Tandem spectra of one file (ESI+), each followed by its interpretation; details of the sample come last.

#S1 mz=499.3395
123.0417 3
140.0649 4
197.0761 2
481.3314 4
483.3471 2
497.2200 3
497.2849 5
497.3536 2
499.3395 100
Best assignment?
Best ion formula, uncertain: C31H47O5+. A better scan would help confirm this. RT = 474 s

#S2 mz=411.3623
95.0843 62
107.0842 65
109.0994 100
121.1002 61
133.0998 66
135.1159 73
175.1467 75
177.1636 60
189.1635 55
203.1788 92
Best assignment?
C29H47O+; most likely C29H46O as [M+H]+. No structure assigned. Class: Prenol lipids. Confidence 0.83. RT = 482 s.
Fragment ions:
95.0843 C7H11+
107.0842 C8H11+
109.0994 C8H13+
121.1002 C9H13+
133.0998 C10H13+
135.1159 C10H15+
175.1467 C13H19+
203.1788 C15H23+
Possible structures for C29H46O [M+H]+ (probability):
CC1(C)CCC2CCC3(C)C(=CCC4C5(C)CCC(=O)C(C)(C)C5CCC43C)C2C1: 0.29
CC1CCC2(C)CCC3(C)C(=CCC4C5(C)CCC(=O)C(C)C5CCC43C)C2C1C: 0.03
other: 0.68

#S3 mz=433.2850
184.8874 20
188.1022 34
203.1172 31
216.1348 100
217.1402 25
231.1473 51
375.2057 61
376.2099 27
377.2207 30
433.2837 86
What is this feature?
Ion formula C28H37N2O2+; adduct and structure open. Class: Quinolines and derivatives. A better scan would help confirm this. Confidence 0.96. RT = 513 s.
Fragment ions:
203.1172 C12H15N2O+
231.1473 C14H19N2O+
375.2057 C24H27N2O2+ loss of C4H10
377.2207 C24H29N2O2+ loss of C4H8
433.2837 precursor

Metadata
Sample origin: Mus musculus
Mass spectrometer: maXis
Study design: Fecal metabolomics of mice in a study of how CRTAM modulation affects the balance between gut microbiota and the mucosal immune system, at baseline and during enteric Salmonella infection. Fecal samples were collected from individual mice at several days around infection, alongside extraction blanks.
Material: feces
Sex: male
Treatment: Salmonella infection
Time: day 10
Extract: 50% methanol
Health: healthy
Method: C18 reverse phase, positive ESI, Bruker maXis Impact
Study: SEED - Mouse Fecal Samples
Keywords: mouse, fecal, CMI, SEED
Accession: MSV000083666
